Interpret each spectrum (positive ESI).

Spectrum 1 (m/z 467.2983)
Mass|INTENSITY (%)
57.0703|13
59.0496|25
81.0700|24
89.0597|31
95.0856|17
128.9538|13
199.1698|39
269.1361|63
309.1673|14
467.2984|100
By mass alone: 89.0597 C4H9O2+, 81.0700 C6H9+, 59.0496 C3H7O+. Candidate ion formulas, none certain: C24H44NaO7+ (76% of fragment height). Observed at 6.2 min.

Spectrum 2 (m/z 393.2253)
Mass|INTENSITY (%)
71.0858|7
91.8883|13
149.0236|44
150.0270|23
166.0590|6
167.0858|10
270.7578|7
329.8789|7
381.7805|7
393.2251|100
Composition C20H34NaO6+; not identified further. Another ion of the same compound would help confirm this. Observed at 5.6 min.

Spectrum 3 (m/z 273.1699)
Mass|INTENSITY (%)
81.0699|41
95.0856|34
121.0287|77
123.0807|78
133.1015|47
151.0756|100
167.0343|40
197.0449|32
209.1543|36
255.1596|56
Mass differences fit H2O to 255.1596, CH2O2 + H2O to 209.1543. Tentative composition C14H25O5+. Observed at 3.8 min.

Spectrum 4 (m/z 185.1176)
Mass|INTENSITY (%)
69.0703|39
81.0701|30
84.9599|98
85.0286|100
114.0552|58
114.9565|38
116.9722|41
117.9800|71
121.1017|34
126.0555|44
Mass differences fit CH2O2 + H2O to 121.1017. By mass alone: 126.0555 C6H8NO2+, 114.0552 C5H8NO2+, 85.0286 C4H5O2+. Observed at 4.2 min.

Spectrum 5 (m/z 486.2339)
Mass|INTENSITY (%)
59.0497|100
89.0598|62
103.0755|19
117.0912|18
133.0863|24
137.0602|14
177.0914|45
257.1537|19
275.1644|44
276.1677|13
C23H36NO10+; most likely C23H32O10 as [M+NH4]+. No structure assigned. This scan alone may not settle the call. Observed at 3.6 min.

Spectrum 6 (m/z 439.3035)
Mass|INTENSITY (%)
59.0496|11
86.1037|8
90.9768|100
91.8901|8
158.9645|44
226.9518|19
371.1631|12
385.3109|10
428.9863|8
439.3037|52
By mass alone: 59.0496 C3H7O+. Observed at 5.7 min.

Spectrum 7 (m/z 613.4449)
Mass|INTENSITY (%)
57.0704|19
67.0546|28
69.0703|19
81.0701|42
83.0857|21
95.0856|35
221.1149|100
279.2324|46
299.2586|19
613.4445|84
Tentative composition C36H62NaO6+. Observed at 7.0 min.
Ranked candidates for C36H62O6 [M+Na]+: CCCCC=CCCC=CCCCCCCCC(=O)OOOOC(=O)CCCCCCCC=CCCC=CCCCC 26%; none of these 74%

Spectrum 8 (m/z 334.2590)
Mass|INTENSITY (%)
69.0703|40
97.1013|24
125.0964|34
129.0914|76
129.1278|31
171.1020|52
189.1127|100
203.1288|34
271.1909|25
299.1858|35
C17H36NO5+; most likely C17H32O5 as [M+NH4]+. No structure assigned. Observed at 4.6 min.

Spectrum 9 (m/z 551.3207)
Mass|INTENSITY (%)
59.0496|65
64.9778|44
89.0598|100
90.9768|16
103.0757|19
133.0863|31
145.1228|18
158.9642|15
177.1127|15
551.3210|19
By mass alone: 133.0863 C6H13O3+, 89.0598 C4H9O2+, 59.0496 C3H7O+. Observed at 5.4 min.

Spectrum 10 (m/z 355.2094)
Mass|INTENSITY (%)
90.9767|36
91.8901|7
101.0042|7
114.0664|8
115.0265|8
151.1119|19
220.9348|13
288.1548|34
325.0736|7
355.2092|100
By mass alone: 151.1119 C10H15O+, 114.0664 C4H8N3O+. Observed at 3.8 min.

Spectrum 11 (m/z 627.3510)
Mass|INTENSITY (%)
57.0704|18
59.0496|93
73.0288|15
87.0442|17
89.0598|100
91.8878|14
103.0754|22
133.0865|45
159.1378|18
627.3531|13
C31H56KO10+; most likely C31H56O10 as [M+K]+. No structure assigned. Another ion of the same compound would help confirm this. Observed at 5.7 min.

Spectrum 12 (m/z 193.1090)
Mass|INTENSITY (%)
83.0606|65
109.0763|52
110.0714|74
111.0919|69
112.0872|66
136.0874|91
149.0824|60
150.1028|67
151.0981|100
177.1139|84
Mass differences fit C2H2O to 151.0981, HNCO to 150.1028. Tentative composition C9H13N4O+. Another ion of the same compound would help confirm this. Observed at 7.8 min.

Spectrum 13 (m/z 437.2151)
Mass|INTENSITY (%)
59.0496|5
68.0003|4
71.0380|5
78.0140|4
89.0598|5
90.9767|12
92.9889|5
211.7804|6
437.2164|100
Tentative composition C21H34NaO8+. Another ion of the same compound would help confirm this. Observed at 5.2 min.

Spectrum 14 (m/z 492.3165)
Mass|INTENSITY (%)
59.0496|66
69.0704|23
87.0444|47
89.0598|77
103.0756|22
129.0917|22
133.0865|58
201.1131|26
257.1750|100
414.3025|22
By mass alone: 133.0865 C6H13O3+, 89.0598 C4H9O2+, 59.0496 C3H7O+. Candidate ion formulas, none certain: C24H46NO9+ (80% of fragment height). Observed at 4.4 min.

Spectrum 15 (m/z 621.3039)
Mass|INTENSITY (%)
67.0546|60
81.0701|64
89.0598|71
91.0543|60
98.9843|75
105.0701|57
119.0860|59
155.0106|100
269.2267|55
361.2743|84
Tentatively the lipid LPI 20:4 (C29H49O12P, [M+H]+). Observed at 5.0 min.

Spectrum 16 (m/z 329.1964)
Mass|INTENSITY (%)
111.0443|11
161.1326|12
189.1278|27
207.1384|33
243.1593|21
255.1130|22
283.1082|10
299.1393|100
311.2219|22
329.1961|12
Tentative composition C17H29O6+. Another ion of the same compound would help confirm this. Much of the strong signal is not assigned to this ion. Observed at 3.9 min.

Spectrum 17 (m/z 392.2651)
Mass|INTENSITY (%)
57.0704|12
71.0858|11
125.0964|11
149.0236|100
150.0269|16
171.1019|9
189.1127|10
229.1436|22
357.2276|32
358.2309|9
Mass differences fit H2O + NH3 to 357.2276. By mass alone: 125.0964 C8H13O+, 71.0858 C5H11+, 57.0704 C4H9+. Observed at 4.3 min.

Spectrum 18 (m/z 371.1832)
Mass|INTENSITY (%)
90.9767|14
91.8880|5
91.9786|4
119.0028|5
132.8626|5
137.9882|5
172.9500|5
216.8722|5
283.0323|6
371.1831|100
Composition C17H32KO6+; not identified further. Another ion of the same compound would help confirm this. Observed at 4.1 min.

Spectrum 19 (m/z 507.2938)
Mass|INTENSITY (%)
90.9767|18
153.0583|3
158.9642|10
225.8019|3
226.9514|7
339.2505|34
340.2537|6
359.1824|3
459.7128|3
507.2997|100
No annotation. Observed at 6.2 min.

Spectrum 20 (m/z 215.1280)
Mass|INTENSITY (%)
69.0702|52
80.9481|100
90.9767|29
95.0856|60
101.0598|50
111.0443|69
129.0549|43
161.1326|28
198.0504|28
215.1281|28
Mass differences fit C6H10O4 to 69.0702. Tentative composition C11H19O4+. Observed at 3.8 min.
Ranked candidates for C11H18O4 [M+H]+: 3,3-dimethyl-1,5-dioxacycloundecane-6,11-dione, CC1(C)COC(=O)CCCCC(=O)OC1 16%; 1,7-dioxacyclotridecane-8,13-dione, O=C1CCCCC(=O)OCCCCCO1 6%; none of these 78%

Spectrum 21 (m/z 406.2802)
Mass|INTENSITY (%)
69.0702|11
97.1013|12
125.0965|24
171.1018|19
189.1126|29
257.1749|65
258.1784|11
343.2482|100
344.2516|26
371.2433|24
Mass differences fit H2O + NH3 to 371.2433. Tentative composition C20H40NO7+. Observed at 4.6 min.

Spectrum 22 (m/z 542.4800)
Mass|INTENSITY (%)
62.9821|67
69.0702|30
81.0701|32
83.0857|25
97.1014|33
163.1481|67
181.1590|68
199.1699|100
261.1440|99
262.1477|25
By mass alone: 163.1481 C12H19+, 97.1014 C7H13+, 81.0701 C6H9+. Observed at 7.4 min.

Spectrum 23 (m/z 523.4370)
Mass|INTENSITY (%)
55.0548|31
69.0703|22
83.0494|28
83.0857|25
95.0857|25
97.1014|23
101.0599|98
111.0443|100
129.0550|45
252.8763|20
By mass alone: 129.0550 C6H9O3+, 111.0443 C6H7O2+, 101.0599 C5H9O2+. Candidate ion formulas, none certain: C32H59O5+ (88% of fragment height). Observed at 7.1 min.

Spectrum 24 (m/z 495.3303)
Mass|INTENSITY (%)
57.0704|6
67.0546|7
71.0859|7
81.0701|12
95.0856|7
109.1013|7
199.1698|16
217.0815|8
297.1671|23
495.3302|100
Tentative composition C26H48NaO7+. Observed at 6.6 min.

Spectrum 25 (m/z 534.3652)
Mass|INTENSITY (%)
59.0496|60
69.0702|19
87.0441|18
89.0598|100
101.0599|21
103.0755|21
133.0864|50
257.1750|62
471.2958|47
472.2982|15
By mass alone: 133.0864 C6H13O3+, 89.0598 C4H9O2+, 59.0496 C3H7O+. Candidate ion formulas, none certain: C27H52NO9+ (92% of fragment height). Observed at 4.9 min.

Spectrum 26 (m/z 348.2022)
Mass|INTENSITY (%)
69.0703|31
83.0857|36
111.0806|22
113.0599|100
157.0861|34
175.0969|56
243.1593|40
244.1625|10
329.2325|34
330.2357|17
Tentative composition C16H30NO7+. Observed at 4.3 min.
Ranked candidates for C16H26O7 [M+NH4]+: Tetraethylene glycol dimethacrylate, C=C(C)C(=O)OCCOCCOCCOCCOC(=O)C(=C)C 41%; C=C(C)C(=O)OCCOCCOC(=O)CCCCCCC(=O)O (in silico) 3%; none of these 56%

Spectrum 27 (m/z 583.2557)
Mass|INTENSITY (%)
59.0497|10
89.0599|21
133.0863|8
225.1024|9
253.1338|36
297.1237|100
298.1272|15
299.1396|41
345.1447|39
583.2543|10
C33H35N4O6+; most likely C33H34N4O6 as [M+H]+. No structure assigned. Observed at 4.2 min.

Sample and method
Species: Homo sapiens
MS platform: Q Exactive
Study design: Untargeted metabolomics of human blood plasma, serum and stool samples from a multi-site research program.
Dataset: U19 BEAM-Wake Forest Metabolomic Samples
Tags: Serum, Plasma, Fecal
Accession: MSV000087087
